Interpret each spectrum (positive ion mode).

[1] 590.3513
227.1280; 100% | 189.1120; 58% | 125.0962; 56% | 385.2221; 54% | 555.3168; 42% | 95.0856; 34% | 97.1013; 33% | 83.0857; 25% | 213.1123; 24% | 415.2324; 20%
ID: Fragments with one fitting formula: 125.0962 C8H13O+, 97.1013 C7H13+, 95.0856 C7H11+, 83.0857 C6H11+. Formula candidates: C29H52NO11+ (score 0.21, explains 96%). Retention time: 5.4 min.

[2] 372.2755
93.0700; 100% C7H9+ | 91.0544; 26% C7H7+ | 109.1014; 19% C8H13+ | 97.1012; 14% C7H13+ | 110.1046; 14% | 107.0860; 13% C8H11+ | 83.0858; 11% C6H11+ | 111.0807; 10% C7H11O+ | 79.0543; 10% C6H7+ | 125.0961; 9% C8H13O+
ID: Ion C20H38NO5+, likely [M+NH4]+ of C20H34O5; structure open. A better scan would help confirm this. (p = 0.72). Retention time: 5.4 min.

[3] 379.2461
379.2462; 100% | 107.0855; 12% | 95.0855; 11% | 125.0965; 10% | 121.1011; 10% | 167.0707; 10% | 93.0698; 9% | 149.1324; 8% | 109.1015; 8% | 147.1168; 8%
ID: Formula candidates: C22H35O5+ (score 0.71, explains 96%); C20H36NaO5+ (score 0.18, explains 100%). If C22H35O5+: main product ions: 167.0707 C9H11O3+, 149.1324 C11H17+, 147.1168 C11H15+, 125.0965 C8H13O+, 121.1011 C9H13+, 109.1015 C8H13+, 107.0855 C8H11+, 95.0855 C7H11+, 93.0698 C7H9+. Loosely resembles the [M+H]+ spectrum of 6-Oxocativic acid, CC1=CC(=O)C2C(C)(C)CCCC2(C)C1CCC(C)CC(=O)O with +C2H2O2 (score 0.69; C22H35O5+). Retention time: 5.4 min.

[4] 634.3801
227.1282; 100% C12H19O4+ | 411.2373; 68% C22H35O7+ | 125.0962; 65% C8H13O+ | 189.1121; 65% C9H17O4+ | 429.2499; 56% C22H37O8+ | 241.1434; 53% C13H21O4+ | 203.1279; 46% C10H19O4+ | 581.3305; 40% C31H49O10+ (2 H2O + NH3 lost) | 97.1014; 38% C7H13+ | 397.2222; 34% C21H33O7+
ID: Ion formula probably C31H56NO12+. Retention time: 5.4 min.

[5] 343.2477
97.1013; 100% C7H13+ | 343.2485; 94% C19H35O5+ precursor | 127.1118; 82% C8H15O+ | 125.0962; 75% C8H13O+ | 107.0856; 59% C8H11+ | 79.0546; 56% C6H7+ | 189.1276; 50% | 109.1012; 47% C8H13+ | 83.0857; 37% C6H11+ | 105.0334; 36% C7H5O+
ID: Ion formula probably C19H35O5+. Retention time: 5.4 min.

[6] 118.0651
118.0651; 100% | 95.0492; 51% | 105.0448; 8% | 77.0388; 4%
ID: Ion formula probably C8H8N+. Retention time: 5.4 min.

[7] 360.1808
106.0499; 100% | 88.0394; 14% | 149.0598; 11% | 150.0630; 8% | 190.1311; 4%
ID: Fragments with one fitting formula: 106.0499 C3H8NO3+, 88.0394 C3H6NO2+. Retention time: 5.5 min.

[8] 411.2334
411.2355; 100% C20H36NaO7+ precursor | 211.0943; 27% C9H16NaO4+ | 201.1485; 15% C11H21O3+ | 81.0701; 9% C6H9+ | 127.1117; 9% C8H15O+ | 93.0701; 7% C7H9+ | 159.1165; 7% C12H15+ | 107.0856; 7% C8H11+ | 147.1170; 7% C11H15+ | 267.1208; 6% C12H20NaO5+
ID: Ion formula probably C20H36NaO7+. Retention time: 5.5 min.

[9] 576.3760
189.1121; 100% C9H17O4+ | 125.0961; 96% C8H13O+ | 227.1278; 88% C12H19O4+ | 109.1013; 72% C8H13+ | 369.2278; 71% C20H33O6+ | 97.1013; 64% C7H13+ | 541.3386; 64% C29H49O9+ (H2O + NH3 lost) | 399.2380; 63% C21H35O7+ | 387.2382; 29% C20H35O7+ | 371.2440; 28% C20H35O6+
ID: Ion formula probably C29H54NO10+. Retention time: 5.5 min.

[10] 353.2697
81.0701; 100% C6H9+ | 261.2215; 86% C18H29O+ (C3H8O3 lost) | 95.0856; 76% C7H11+ | 93.0700; 76% C7H9+ | 121.1012; 69% C9H13+ | 107.0855; 56% C8H11+ | 135.1167; 53% C10H15+ | 149.1324; 49% C11H17+ | 109.1012; 48% C8H13+ | 79.0544; 39% C6H7+
ID: A weak lead: MG 18:3, C21H36O4, [M+H]+. (p = 0.56). Retention time: 5.5 min.

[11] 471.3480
453.3357; 100% C30H45O3+ (H2O lost) | 471.3495; 99% C30H47O4+ precursor | 89.0598; 53% | 107.0857; 46% C8H11+ | 155.1430; 44% C10H19O+ | 95.0856; 39% C7H11+ | 109.1012; 36% C8H13+ | 215.1425; 29% C15H19O+ | 121.1015; 27% C9H13+ | 137.1326; 26% C10H17+
ID: Ion C30H47O4+, likely [M+H]+ of C30H46O4; structure open. (p = 0.82). Retention time: 5.5 min.
Possible structures for C30H46O4 [M+H]+ (probability): CC(C)C(=O)CCC(C)C1CCC2(C)C3=C(C(=O)CC12C)C1(C)CCC(O)C(C)(C)C1CC3=O (0.11); 11-Keto-beta-boswellic acid, CC1CCC2(C)CCC3(C)C(=CC(=O)C4C5(C)CCC(O)C(C)(C(=O)O)C5CCC43C)C2C1C (0.04); none of these (0.85)

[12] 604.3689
227.1280; 100% C12H19O4+ | 189.1124; 67% C9H17O4+ | 125.0962; 64% C8H13O+ | 399.2379; 50% C21H35O7+ | 97.1014; 49% C7H13+ | 109.1012; 37% C8H13+ | 569.3318; 29% C30H49O10+ (H2O + NH3 lost) | 397.2231; 27% C21H33O7+ | 415.2322; 20% C21H35O8+ | 551.3189; 18% C30H47O9+ (2 H2O + NH3 lost)
ID: Ion formula probably C30H54NO11+. Retention time: 5.5 min.

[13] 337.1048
337.1047; 100% C18H18NaO5+ precursor | 81.0701; 17% C6H9+ | 95.0855; 15% C7H11+ | 93.0699; 15% C7H9+ | 125.0963; 14% C8H13O+ | 151.1118; 14% C10H15O+ | 291.1955; 13% | 107.0855; 13% C8H11+ | 123.0804; 12% C8H11O+ | 121.1012; 11% C9H13+
ID: Ion formula probably C18H18NaO5+. (p = 0.68). Retention time: 5.5 min.

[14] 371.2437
125.0962; 100% C8H13O+ | 97.1013; 93% C7H13+ | 371.2433; 88% C20H35O6+ precursor | 189.1122; 59% C9H17O4+ | 127.1117; 42% C8H15O+ | 83.0857; 30% C6H11+ | 107.0856; 27% C8H11+ | 109.1012; 24% C8H13+ | 227.1282; 18% C12H19O4+ | 79.0544; 11% C6H7+
ID: Ion C20H35O6+, likely [M+H]+ of C20H34O6; structure open. (p = 0.80). Retention time: 5.5 min.

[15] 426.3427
89.0598; 100% C4H9O2+ | 133.0861; 37% C6H13O3+ | 409.3169; 25% C21H45O7+ (NH3 lost) | 85.1013; 20% C6H13+ | 177.1125; 10% C8H17O4+ | 283.1752; 10% C12H27O7+ | 215.1998; 8% C13H27O2+ | 95.0855; 7% C7H11+ | 81.0698; 6% C6H9+ | 93.0699; 5% C7H9+
ID: [M+NH4]+ of C21H44O7; best candidate, uncertain: CCCCCCCCCOCCOCCOCCOCCOCCOCCO. Class: Organooxygen compounds. (p = 0.64). Retention time: 5.5 min.
Possible structures for C21H44O7 [M+NH4]+ (probability): CCCCCCCCCOCCOCCOCCOCCOCCOCCO (0.64); none of these (0.36)

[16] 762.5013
227.1280; 100% C12H19O4+ | 125.0962; 53% C8H13O+ | 189.1122; 48% C9H17O4+ | 97.1012; 35% C7H13+ | 397.2232; 30% C21H33O7+ | 415.2325; 26% C21H35O8+ | 399.2396; 21% C21H35O7+ | 439.2698; 20% C24H39O7+ | 569.3306; 15% | 277.2162; 14% C18H29O2+
ID: Ion C39H72NO13+, likely [M+NH4]+ of C39H68O13; structure open. (p = 0.74). Retention time: 5.6 min.

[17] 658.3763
227.1281; 100% C12H19O4+ | 453.2461; 37% | 397.2225; 35% C21H33O7+ | 125.0963; 27% C8H13O+ | 623.3405; 24% C33H51O11+ (H2O + NH3 lost) | 163.1117; 22% C11H15O+ | 189.1128; 19% C9H17O4+ | 97.1011; 19% C7H13+ | 415.2331; 19% C21H35O8+ | 93.0699; 15% C7H9+
ID: Ion formula probably C33H56NO12+. A better scan would help confirm this. (p = 0.72). Retention time: 5.6 min.

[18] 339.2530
339.2506; 100% C20H35O4+ precursor | 293.2107; 81% C18H29O3+ (C2H6O lost) | 95.0855; 59% C7H11+ | 93.0701; 48% C7H9+ | 275.2016; 48% C18H27O2+ (C2H8O2 lost) | 81.0702; 47% C6H9+ | 109.1012; 41% C8H13+ | 151.1118; 39% C10H15O+ | 107.0855; 39% C8H11+ | 95.0493; 35% C6H7O+
ID: A weak lead: FA 18:3;O2 ethyl ester, C20H34O4, [M+H]+. (p = 0.51). Retention time: 5.6 min.

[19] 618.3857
227.1280; 100% C12H19O4+ | 125.0961; 60% C8H13O+ | 413.2539; 57% C22H37O7+ | 189.1122; 48% C9H17O4+ | 97.1013; 40% C7H13+ | 397.2229; 39% C21H33O7+ | 583.3476; 35% C31H51O10+ (H2O + NH3 lost) | 123.1167; 24% C9H15+ | 415.2322; 21% C21H35O8+ | 81.0701; 17% C6H9+
ID: Ion formula probably C31H56NO11+. Retention time: 5.6 min.

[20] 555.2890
155.0105; 100% C3H8O5P+ | 313.2740; 58% C19H37O3+ | 98.9843; 36% H4O4P+ | 95.0856; 23% C7H11+ | 81.0702; 16% C6H9+ | 109.1012; 11% C8H13+ | 107.0857; 8% C8H11+ | 83.0860; 8% C6H11+ | 239.2375; 7% C16H31O+ | 125.0964; 7% C8H13O+
ID: Probably LPI 16:0, C25H49O12P, as [M+H-H2O]+. (p = 0.80). Retention time: 5.6 min.

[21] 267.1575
267.1569; 100% C13H24NaO4+ precursor | 239.2003; 29% | 95.0854; 11% C7H11+ | 81.0700; 9% C6H9+ | 109.0647; 8% C7H9O+ | 133.1014; 8% C10H13+ | 249.1851; 7% | 209.1171; 7% | 119.0859; 7% C9H11+ | 109.1013; 6% C8H13+
ID: Composition C13H24NaO4+; not identified further. Class: Fatty Acyls. This ion alone may not settle the call. (p = 0.90). Retention time: 5.6 min.

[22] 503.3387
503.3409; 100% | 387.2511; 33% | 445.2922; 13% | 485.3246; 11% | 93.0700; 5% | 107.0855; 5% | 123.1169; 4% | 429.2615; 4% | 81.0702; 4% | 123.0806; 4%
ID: Fragments with one fitting formula: 123.1169 C9H15+, 123.0806 C8H11O+, 107.0855 C8H11+, 93.0700 C7H9+, 81.0702 C6H9+. Retention time: 5.7 min.

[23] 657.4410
259.1692; 100% C17H23O2+ | 657.4448; 69% C32H65O13+ precursor | 469.3319; 54% | 451.3189; 30% | 95.0855; 26% C7H11+ | 107.0855; 26% C8H11+ | 93.0700; 21% C7H9+ | 447.2738; 21% | 151.0758; 21% C9H11O2+ | 109.1012; 18% C8H13+
ID: Ion formula probably C32H65O13+. This ion alone may not settle the call. (p = 0.51). Retention time: 5.7 min.

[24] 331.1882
331.1876; 100% C18H28NaO4+ precursor | 95.0856; 13% C7H11+ | 109.1013; 12% C8H13+ | 93.0699; 10% C7H9+ | 107.0856; 9% C8H11+ | 117.0706; 6% C9H9+ | 234.8694; 6% | 185.1328; 5% C14H17+ | 211.9170; 5%
ID: Ion C18H28NaO4+, likely [M+Na]+ of C18H28O4; structure open. (p = 0.90). Retention time: 5.8 min.

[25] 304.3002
304.3001; 100% C21H38N+ precursor | 91.0543; 85% C7H7+ | 212.2374; 45% C14H30N+ (C7H8 lost)
ID: [M]+ of C21H38N: Benzododecinium, CCCCCCCCCCCC[N+](C)(C)Cc1ccccc1, or an isomer much like it. Class: Benzene and substituted derivatives. (p = 0.97). Retention time: 5.8 min.
Possible structures for C21H38N [M]+ (probability): Benzododecinium, CCCCCCCCCCCC[N+](C)(C)Cc1ccccc1 (0.97); none of these (0.03)

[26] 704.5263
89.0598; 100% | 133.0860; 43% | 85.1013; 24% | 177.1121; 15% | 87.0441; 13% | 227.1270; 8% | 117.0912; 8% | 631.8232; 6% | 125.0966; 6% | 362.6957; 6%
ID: Fragments with one fitting formula: 133.0860 C6H13O3+, 125.0966 C8H13O+, 117.0912 C6H13O2+, 89.0598 C4H9O2+, 87.0441 C4H7O2+, 85.1013 C6H13+. Retention time: 5.8 min.

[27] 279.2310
81.0701; 100% C6H9+ | 95.0855; 96% C7H11+ | 109.1013; 37% C8H13+ | 93.0699; 33% C7H9+ | 279.2321; 30% C18H31O2+ precursor | 107.0855; 25% C8H11+ | 121.1012; 22% C9H13+ | 123.1168; 21% C9H15+ | 79.0544; 16% C6H7+ | 131.0855; 16% C10H11+
ID: Probably FA 18:3, C18H30O2, as [M+H]+. (p = 0.82). Retention time: 5.9 min.

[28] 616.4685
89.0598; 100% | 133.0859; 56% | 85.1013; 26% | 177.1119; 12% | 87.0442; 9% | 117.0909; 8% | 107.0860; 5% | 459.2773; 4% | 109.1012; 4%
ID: Fragments with one fitting formula: 133.0859 C6H13O3+, 89.0598 C4H9O2+, 87.0442 C4H7O2+, 85.1013 C6H13+. Retention time: 5.9 min.

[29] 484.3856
89.0598; 100% C4H9O2+ | 133.0859; 47% C6H13O3+ | 85.1013; 20% C6H13+ | 177.1121; 10% C8H17O4+ | 327.2017; 9% C14H31O8+ | 467.3588; 8% C24H51O8+ (NH3 lost)
ID: [M+NH4]+ of C24H50O8; a weak lead is CCCCCCCCCCOCCOCCOCCOCCOCCOCCOCCO or something close to it. Class: Organooxygen compounds. (p = 0.66). Retention time: 5.9 min.
Possible structures for C24H50O8 [M+NH4]+ (probability): CCCCCCCCCCOCCOCCOCCOCCOCCOCCOCCO (0.66); none of these (0.34)

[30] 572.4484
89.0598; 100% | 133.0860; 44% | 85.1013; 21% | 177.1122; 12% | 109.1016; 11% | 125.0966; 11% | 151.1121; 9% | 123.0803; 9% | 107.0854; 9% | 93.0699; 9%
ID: Fragments with one fitting formula: 151.1121 C10H15O+, 133.0860 C6H13O3+, 125.0966 C8H13O+, 109.1016 C8H13+, 107.0854 C8H11+, 93.0699 C7H9+, 89.0598 C4H9O2+, 85.1013 C6H13+. Retention time: 5.9 min.

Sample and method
Species named by the depositors: Homo sapiens
Instrument: Q Exactive
Extract: ethanol
Setting: house
Material: surface swab
Dataset: Homechem LCMS data
